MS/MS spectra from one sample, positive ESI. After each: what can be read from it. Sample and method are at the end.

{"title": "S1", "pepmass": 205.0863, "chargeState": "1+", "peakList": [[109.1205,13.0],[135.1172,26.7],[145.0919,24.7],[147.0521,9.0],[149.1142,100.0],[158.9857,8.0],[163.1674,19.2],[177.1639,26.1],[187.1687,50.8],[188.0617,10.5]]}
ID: Ion formula probably C12H13O3+. A better scan would help confirm this. Much of the strong signal is not assigned to this ion. Retention 7.6 min.

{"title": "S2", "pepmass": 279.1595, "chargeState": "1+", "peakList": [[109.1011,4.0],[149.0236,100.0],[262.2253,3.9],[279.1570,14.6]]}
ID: [M+H]+ of C16H22O4; a weak lead is Dibutyl phthalate, CCCCOC(=O)c1ccccc1C(=O)OCCCC or something close to it. Class: Benzene and substituted derivatives. Retention 7.6 min.
Possible structures for C16H22O4 [M+H]+ (probability): Dibutyl phthalate, CCCCOC(=O)c1ccccc1C(=O)OCCCC: 0.51 | Diisobutyl phthalate, CC(C)COC(=O)c1ccccc1C(=O)OCC(C)C: 0.07 | MEHP, CCCCC(CC)COC(=O)c1ccccc1C(=O)O: 0.05 | not listed: 0.37
Peak assignments: m/z 109.1011 C8H13+ | m/z 149.0236 C8H5O3+ | m/z 279.1570 C16H23O4+ (precursor)

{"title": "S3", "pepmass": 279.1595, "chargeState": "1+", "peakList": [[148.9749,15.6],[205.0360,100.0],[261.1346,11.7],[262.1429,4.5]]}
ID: Composition C16H23O4+; not identified further. A better scan would help confirm this. Much of the strong signal is not assigned to this ion. Retention 7.6 min.

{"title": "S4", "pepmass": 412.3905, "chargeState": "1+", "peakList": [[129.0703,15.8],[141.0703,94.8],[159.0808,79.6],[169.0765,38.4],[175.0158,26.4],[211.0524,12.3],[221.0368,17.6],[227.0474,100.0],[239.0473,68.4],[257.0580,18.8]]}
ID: By mass alone: 141.0703 C11H9+, 129.0703 C10H9+. No formula scored well. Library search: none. Retention 7.7 min.

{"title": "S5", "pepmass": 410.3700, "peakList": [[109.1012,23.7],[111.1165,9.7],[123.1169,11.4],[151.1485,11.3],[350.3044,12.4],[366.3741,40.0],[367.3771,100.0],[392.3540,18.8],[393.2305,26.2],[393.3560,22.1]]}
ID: By mass alone: 151.1485 C11H19+, 123.1169 C9H15+, 111.1165 C8H15+, 109.1012 C8H13+. No formula scored well. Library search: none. Retention 7.7 min.

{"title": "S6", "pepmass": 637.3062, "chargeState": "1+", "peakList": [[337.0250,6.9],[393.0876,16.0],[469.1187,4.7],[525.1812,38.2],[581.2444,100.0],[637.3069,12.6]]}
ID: Ion formula probably C33H51O8P2+. Another ion of the same compound would help confirm this. Retention 7.8 min.
Peak assignments: m/z 337.0250 C11H15O8P2+ | m/z 393.0876 C15H23O8P2+ | m/z 469.1187 C21H27O8P2+ | m/z 525.1812 C25H35O8P2+ | m/z 581.2444 C29H43O8P2+ | m/z 637.3069 C33H51O8P2+ (precursor)

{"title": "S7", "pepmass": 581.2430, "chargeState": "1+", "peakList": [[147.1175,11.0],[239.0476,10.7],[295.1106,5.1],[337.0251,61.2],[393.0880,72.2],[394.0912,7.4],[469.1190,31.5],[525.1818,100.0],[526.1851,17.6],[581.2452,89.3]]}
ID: Precursor loses C4H8 to 525.1818. By mass alone: 147.1175 C11H15+. No formula scored well. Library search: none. Retention 7.8 min.

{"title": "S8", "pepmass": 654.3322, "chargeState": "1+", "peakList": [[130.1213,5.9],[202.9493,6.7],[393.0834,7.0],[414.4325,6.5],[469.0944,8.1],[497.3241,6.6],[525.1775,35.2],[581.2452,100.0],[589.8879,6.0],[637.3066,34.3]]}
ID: Ion C33H54NO8P2+, likely [M+NH4]+ of C33H50O8P2; structure open. A better scan would help confirm this. Retention 7.9 min.
Possible structures for C33H50O8P2 [M+NH4]+ (probability): CC(C)(C)c1ccc(OP2(=O)OCC3(CO2)COP(=O)(Oc2ccc(C(C)(C)C)cc2C(C)(C)C)OC3)c(C(C)(C)C)c1: 0.28 | not listed: 0.72
Peak assignments: m/z 581.2452 C29H43O8P2+ | m/z 637.3066 C33H51O8P2+

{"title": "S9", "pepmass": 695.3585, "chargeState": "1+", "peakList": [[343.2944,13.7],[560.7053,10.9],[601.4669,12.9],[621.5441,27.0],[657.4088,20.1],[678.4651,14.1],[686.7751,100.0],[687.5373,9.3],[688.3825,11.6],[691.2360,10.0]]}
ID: Ion formula probably C35H57N2O8P2+. Another ion of the same compound would help confirm this. Much of the strong signal is not assigned to this ion. Retention 7.9 min.

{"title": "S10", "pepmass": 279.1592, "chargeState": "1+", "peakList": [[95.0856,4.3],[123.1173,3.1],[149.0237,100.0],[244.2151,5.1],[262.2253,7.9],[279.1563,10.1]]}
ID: Ion C16H23O4+, likely [M+H]+ of C16H22O4; structure open. Class: Benzene and substituted derivatives. A better scan would help confirm this. Retention 8.0 min.
Possible structures for C16H22O4 [M+H]+ (probability): Dibutyl phthalate, CCCCOC(=O)c1ccccc1C(=O)OCCCC: 0.30 | Octyl hydrogen phthalate, CCCCCCCCOC(=O)c1ccccc1C(=O)O: 0.05 | Diisobutyl phthalate, CC(C)COC(=O)c1ccccc1C(=O)OCC(C)C: 0.04 | not listed: 0.61
Peak assignments: m/z 95.0856 C7H11+ | m/z 149.0237 C8H5O3+ | m/z 279.1563 C16H23O4+ (precursor)

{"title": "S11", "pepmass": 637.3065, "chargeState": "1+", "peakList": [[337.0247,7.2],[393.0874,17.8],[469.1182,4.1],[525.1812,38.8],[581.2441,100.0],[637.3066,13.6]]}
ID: Ion formula probably C33H51O8P2+. Another ion of the same compound would help confirm this. Retention 8.1 min.
Peak assignments: m/z 337.0247 C11H15O8P2+ | m/z 393.0874 C15H23O8P2+ | m/z 469.1182 C21H27O8P2+ | m/z 525.1812 C25H35O8P2+ | m/z 581.2441 C29H43O8P2+ | m/z 637.3066 C33H51O8P2+ (precursor)

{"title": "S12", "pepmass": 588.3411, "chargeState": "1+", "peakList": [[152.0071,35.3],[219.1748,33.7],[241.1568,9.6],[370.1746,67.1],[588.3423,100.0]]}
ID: Likely CC(C)(C)c1cc(Cn2c(=O)[nH]c(=O)n(Cc3cc(C(C)(C)C)c(O)c(C(C)(C)C)c3)c2=O)cc(C(C)(C)C)c1O (C33H47N3O5, [M+Na]+). Class: Benzene and substituted derivatives. Retention 8.2 min.
Possible structures for C33H47N3O5 [M+Na]+ (probability): CC(C)(C)c1cc(Cn2c(=O)[nH]c(=O)n(Cc3cc(C(C)(C)C)c(O)c(C(C)(C)C)c3)c2=O)cc(C(C)(C)C)c1O: 0.75 | not listed: 0.25
Peak assignments: m/z 152.0071 C3H3N3NaO3+ | m/z 219.1748 C15H23O+ (*Cc1cc(C(C)(C)C)c(O)c(C(C)(C)C)c1) | m/z 241.1568 C15H22NaO+ | m/z 370.1746 C18H25N3NaO4+ | m/z 588.3423 C33H47N3NaO5+ (precursor)

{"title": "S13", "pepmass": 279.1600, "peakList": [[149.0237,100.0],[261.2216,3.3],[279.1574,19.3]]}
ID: [M+H]+ of C16H22O4; a weak lead is Dibutyl phthalate, CCCCOC(=O)c1ccccc1C(=O)OCCCC or something close to it. Class: Benzene and substituted derivatives. Retention 8.3 min.
Possible structures for C16H22O4 [M+H]+ (probability): Dibutyl phthalate, CCCCOC(=O)c1ccccc1C(=O)OCCCC: 0.51 | Diisobutyl phthalate, CC(C)COC(=O)c1ccccc1C(=O)OCC(C)C: 0.07 | MEHP, CCCCC(CC)COC(=O)c1ccccc1C(=O)O: 0.05 | not listed: 0.37
Peak assignments: m/z 149.0237 C8H5O3+ | m/z 279.1574 C16H23O4+ (precursor)

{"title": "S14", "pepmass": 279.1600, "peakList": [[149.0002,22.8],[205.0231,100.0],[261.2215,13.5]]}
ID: Composition C16H23O4+; not identified further. A better scan would help confirm this. Much of the strong signal is not assigned to this ion. Retention 8.3 min.

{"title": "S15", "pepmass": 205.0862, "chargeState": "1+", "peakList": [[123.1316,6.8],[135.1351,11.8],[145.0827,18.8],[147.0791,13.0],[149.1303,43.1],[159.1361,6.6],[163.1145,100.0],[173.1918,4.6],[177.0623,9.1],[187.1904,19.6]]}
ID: Ion formula probably C12H13O3+. A better scan would help confirm this. Much of the strong signal is not assigned to this ion. Retention 8.4 min.

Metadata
Species: Homo sapiens
Acquired on: LTQ Velos ETD
Study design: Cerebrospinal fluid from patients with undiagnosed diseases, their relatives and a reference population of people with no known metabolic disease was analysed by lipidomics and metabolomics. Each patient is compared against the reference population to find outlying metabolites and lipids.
Run details: material: cerebrospinal fluid; method: LC-MS/MS lipidomics, positive mode; clinical group: reference population, no known metabolic disease
Dataset: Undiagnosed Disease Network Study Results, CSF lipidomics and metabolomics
